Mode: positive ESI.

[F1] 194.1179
Major:
108.081 [C7H10N+] 124.112 [C8H14N+] 138.128 [C9H16N+] 152.107 [C9H14NO+] 166.123 [C10H16NO+] 194.118 [C11H16NO2+ (precursor)]
Moderate:
55.055 [C4H7+] 69.070 [C5H9+] 89.060 97.101 [C7H13+] 98.060 [C5H8NO+] 107.086 [C8H11+] 109.065 [C7H9O+] 110.060 [C6H8NO+] 124.076 [C7H10NO+] 135.044 [C8H7O2+] 139.131 149.962 167.126
Minor:
136.076 [C8H10NO+] 168.102 [C9H14NO2+] 170.973
Annotation: Ion formula probably C11H16NO2+. This scan alone may not settle the call. Retention 2.9 min.

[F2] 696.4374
Major:
89.060 [C4H9O2+ (*CCOCCO)] 133.086 [C6H13O3+ (*CCOCCOCCO)]
Moderate:
87.044 [C4H7O2+] 177.113 [C8H17O4+ (*CCOCCOCCOCCO)]
Minor:
90.063
Annotation: Likely HO-PEG15-OH, OCCOCCOCCOCCOCCOCCOCCOCCOCCOCCOCCOCCOCCOCCOCCO (C30H62O16, [M+NH4]+). Class: Organooxygen compounds. Retention 2.9 min.
Chance of each structure for C30H62O16 [M+NH4]+: 88% HO-PEG15-OH, OCCOCCOCCOCCOCCOCCOCCOCCOCCOCCOCCOCCOCCOCCOCCO; 12% other

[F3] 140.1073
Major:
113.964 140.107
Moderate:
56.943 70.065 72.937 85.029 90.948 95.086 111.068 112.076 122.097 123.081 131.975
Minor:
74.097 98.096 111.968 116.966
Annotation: Ion formula probably C8H14NO+. The call may need more than this one scan. Retention 2.8 min.

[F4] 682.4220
Major:
89.060 [C4H9O2+] 133.086 [C6H13O3+]
Moderate:
87.044 [C4H7O2+] 101.060 [C5H9O2+] 134.089 145.086 [C7H13O3+] 177.112 [C8H17O4+]
Minor:
90.063
Annotation: C29H64NO16+; most likely C29H60O16 as [M+NH4]+. No structure assigned. Retention 2.8 min.
Chance of each structure for C29H60O16 [M+NH4]+: 9% OCCOCCOCCOCCOCCOCCOCCOCC(O)COCCOCCOCCOCCOCCOCCO (in silico); 5% COC(O)COCCOCCOCCOCCOCCOCCOCCOCCOCCOCCOCCOCCOCCO; 3% OCCOCCOCCOCCOCCOCCOCC(O)CC(O)COCCOCCOCCOCCOCCOCCO (in silico); 83% other

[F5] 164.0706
Major:
136.076 [C8H10NO+]
Moderate:
137.079 164.071 [C9H10NO2+ (precursor)]
Annotation: Ion formula C9H10NO2+; adduct and structure open. This scan alone may not settle the call. Retention 3.3 min.

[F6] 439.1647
Major:
207.092 [C14H11N2+]
Moderate:
180.081 [C13H10N+] 192.081 [C14H10N+] 206.084 208.095 235.098 [C14H11N4+]
Minor:
385.177 [C22H21N6O+]
Annotation: [M+H]+ of C22H23ClN6O2; a weak lead is CC(O)CCc1nc(Cl)c(CO)n1Cc1ccc(-c2ccccc2-c2nn[nH]n2)cc1 or something close to it. Retention 3.3 min.
Chance of each structure for C22H23ClN6O2 [M+H]+: 41% CC(O)CCc1nc(Cl)c(CO)n1Cc1ccc(-c2ccccc2-c2nn[nH]n2)cc1; 6% CCCC(O)c1nc(Cl)c(CO)n1Cc1ccc(-c2ccccc2-c2nn[nH]n2)cc1; 53% other

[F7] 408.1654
Major:
313.107 [C18H17O5+] 355.118 [C20H19O6+] 356.121
Moderate:
271.097 [C16H15O4+] 281.081 [C17H13O4+] 314.111 373.129 [C20H21O7+] 374.131
Minor:
89.060 [C4H9O2+]
Annotation: [M+NH4]+ of C20H22O8; best candidate, uncertain: COc1cc(CCC(=O)O)cc(-c2cc(CCC(=O)O)cc(OC)c2O)c1O. Class: Phenylpropanoic acids. Retention 3.3 min.
Chance of each structure for C20H22O8 [M+NH4]+: 62% COc1cc(CCC(=O)O)cc(-c2cc(CCC(=O)O)cc(OC)c2O)c1O; 38% other

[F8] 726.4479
Major:
89.060 [C4H9O2+] 133.086 [C6H13O3+]
Moderate:
87.044 [C4H7O2+] 101.060 [C5H9O2+] 145.086 [C7H13O3+] 177.112 [C8H17O4+]
Minor:
90.063 134.089
Annotation: C31H68NO17+; most likely C31H64O17 as [M+NH4]+. No structure assigned. Class: Glycerolipids. Retention 2.8 min.
Chance of each structure for C31H64O17 [M+NH4]+: 7% OCCOCCOCCOCCOCCOCCOCCOCC(O)COCCOCCOCCOCCOCCOCCOCCO (in silico); 3% OCCOCCOCCOCCOCCOCCOCCOCCOCC(O)COCCOCCOCCOCCOCCOCCO (in silico); 90% other

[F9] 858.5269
Major:
89.060 [C4H9O2+] 133.086 [C6H13O3+]
Moderate:
87.044 [C4H7O2+] 101.060 [C5H9O2+] 177.112 [C8H17O4+]
Minor:
131.071 [C6H11O3+]
Annotation: Ion formula probably C37H80NO20+. Retention 2.9 min.

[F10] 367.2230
Major:
184.134 [C10H18NO2+]
Moderate:
59.050 [C3H7O+] 110.060 [C6H8NO+] 126.092 [C7H12NO+] 138.092 [C8H12NO+] 140.107 [C8H14NO+] 154.123 [C9H16NO+] 168.102 [C9H14NO2+] 184.097 [C9H14NO3+] 185.137 367.223 [C19H31N2O5+ (precursor)]
Minor:
156.102 [C8H14NO2+] 196.097 [C10H14NO3+] 303.170 [C17H23N2O3+] 321.181 [C17H25N2O4+]
Annotation: Ion formula C19H31N2O5+; adduct and structure open. This scan alone may not settle the call. Retention 3.3 min.

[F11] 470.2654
Major:
345.181 [C19H25N2O4+] 470.265 [C26H36N3O5+ (precursor)]
Moderate:
55.055 [C4H7+] 83.086 [C6H11+] 86.097 [C5H12N+] 126.092 [C7H12NO+] 166.086 [C9H12NO2+] 178.086 [C10H12NO2+] 180.102 [C10H14NO2+] 194.082 [C10H12NO3+] 285.160 [C17H21N2O2+] 303.170 [C17H23N2O3+] 346.185
Minor:
89.060 124.076 [C7H10NO+] 344.174
Annotation: Ion formula probably C26H36N3O5+. Possibly formed in the source. Retention 3.2 min.

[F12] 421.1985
Major:
207.092 [C14H11N2+] 235.098 [C14H11N4+]
Moderate:
180.081 [C13H10N+] 190.066 [C14H8N+] 206.084 208.096 236.102
Annotation: C22H25N6O3+; most likely C22H24N6O3 as [M+H]+. No structure assigned. Retention 3.2 min.

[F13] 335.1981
Major:
207.092 [C14H11N2+]
Moderate:
101.107 [C5H13N2+] 126.092 208.096 210.113 257.129 285.124 303.134 335.198 [C19H23N6+ (precursor)]
Minor:
136.076 258.132
Annotation: C19H23N6+; most likely C19H22N6 as [M+H]+. No structure assigned. Class: Benzene and substituted derivatives. This scan alone may not settle the call. Retention 3.3 min.
Chance of each structure for C19H22N6 [M+H]+: 26% CCCCC(N)=NCc1ccc(-c2ccccc2-c2nn[nH]n2)cc1; 15% CN1CCN(Cc2ccc(-c3ccccc3-c3nn[nH]n3)cc2)CC1; 59% other

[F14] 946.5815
Major:
89.060 [C4H9O2+] 133.086 [C6H13O3+]
Moderate:
87.044 [C4H7O2+] 90.063 101.060 [C5H9O2+] 177.112 [C8H17O4+]
Minor:
131.071 [C6H11O3+] 171.102 [C9H15O3+]
Annotation: C41H88NO22+; most likely C41H84O22 as [M+NH4]+. No structure assigned. Retention 3.0 min.

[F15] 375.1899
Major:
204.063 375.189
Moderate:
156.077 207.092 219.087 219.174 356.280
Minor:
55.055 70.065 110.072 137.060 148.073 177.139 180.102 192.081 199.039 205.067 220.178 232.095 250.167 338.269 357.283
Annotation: Small ions: 156.077 C6H10N3O2+, 137.060 C8H9O2+, 110.072 C5H8N3+, 70.065 C4H8N+, 55.055 C4H7+. Retention 3.3 min.

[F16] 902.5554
Major:
89.060 [C4H9O2+] 133.086 [C6H13O3+]
Moderate:
87.044 [C4H7O2+] 90.063 101.060 [C5H9O2+] 177.112 [C8H17O4+]
Minor:
131.071 [C6H11O3+] 134.090 145.086 [C7H13O3+]
Annotation: Ion formula probably C39H84NO21+. Retention 3.0 min.

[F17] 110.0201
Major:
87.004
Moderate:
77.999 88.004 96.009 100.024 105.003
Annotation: Reads as magnesium adduct ion (MgC2H4N3O+). This scan alone may not settle the call. Retention 2.8 min.

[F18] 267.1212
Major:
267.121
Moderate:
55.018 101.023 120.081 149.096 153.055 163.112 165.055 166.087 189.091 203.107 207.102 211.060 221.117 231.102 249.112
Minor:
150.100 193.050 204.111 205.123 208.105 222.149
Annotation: Small ions: 163.112 C11H15O+, 153.055 C8H9O3+, 149.096 C10H13O+, 120.081 C8H10N+, 101.023 C4H5O3+, 55.018 C3H3O+. Possible markers: 120.081 (phenylalanine immonium). Retention 3.2 min.

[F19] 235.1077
Major:
113.060 [C6H9O2+] 191.082 [C10H11N2O2+] 217.097 [C12H13N2O2+] 235.108 [C12H15N2O3+ (precursor)]
Moderate:
147.092 [C9H11N2+] 189.102 [C11H13N2O+] 218.101
Minor:
161.107 [C10H13N2+] 192.085
Annotation: [M+H]+ of C12H14N2O3; best candidate, uncertain: 4-(2-hydroxyethyl)-6,7-dimethyl-1H-quinoxaline-2,3-dione, Cc1cc2[nH]c(=O)c(=O)n(CCO)c2cc1C. Retention 2.8 min.
Chance of each structure for C12H14N2O3 [M+H]+: 53% 4-(2-hydroxyethyl)-6,7-dimethyl-1H-quinoxaline-2,3-dione, Cc1cc2[nH]c(=O)c(=O)n(CCO)c2cc1C; 47% other

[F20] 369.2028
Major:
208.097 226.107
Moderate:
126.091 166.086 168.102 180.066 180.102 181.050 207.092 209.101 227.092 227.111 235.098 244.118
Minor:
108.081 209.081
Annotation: Small ions: 168.102 C9H14NO2+, 166.086 C9H12NO2+, 126.091 C7H12NO+. Formula candidates: C18H29N2O6+, score 0.16. Retention 3.1 min.

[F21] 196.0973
Major:
108.081 [C7H10N+] 196.097 [C10H14NO3+ (precursor)]
Moderate:
83.086 [C6H11+] 89.060 [C4H9O2+] 107.086 [C8H11+] 109.084 126.092 [C7H12NO+] 133.102 136.076 [C8H10NO+] 137.097 [C9H13O+] 149.962 150.092 [C9H12NO+] 153.139 168.102 [C9H14NO2+] 172.978 178.087 [C10H12NO2+]
Minor:
69.070 [C5H9+] 95.086 [C7H11+] 109.101 [C8H13+] 125.965 126.972 135.117
Annotation: Ion formula probably C10H14NO3+. Retention 3.3 min.
Chance of each structure for C10H13NO3 [M+H]+: 13% 3-(5-formyl-2,4-dimethyl-1H-pyrrol-3-yl)propanoic acid, Cc1[nH]c(C=O)c(C)c1CCC(=O)O; 87% other

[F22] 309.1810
Major:
83.086 [C6H11+] 126.092 [C7H12NO+] 166.086 [C9H12NO2+] 291.170 [C16H23N2O3+] 309.181 [C16H25N2O4+ (precursor)]
Moderate:
55.055 [C4H7+] 96.044 [C5H6NO+] 100.076 [C5H10NO+] 123.044 [C7H7O2+] 127.095 292.174
Minor:
138.092 [C8H12NO+]
Annotation: Ion formula C16H25N2O4+; adduct and structure open. This scan alone may not settle the call. Retention 2.9 min.

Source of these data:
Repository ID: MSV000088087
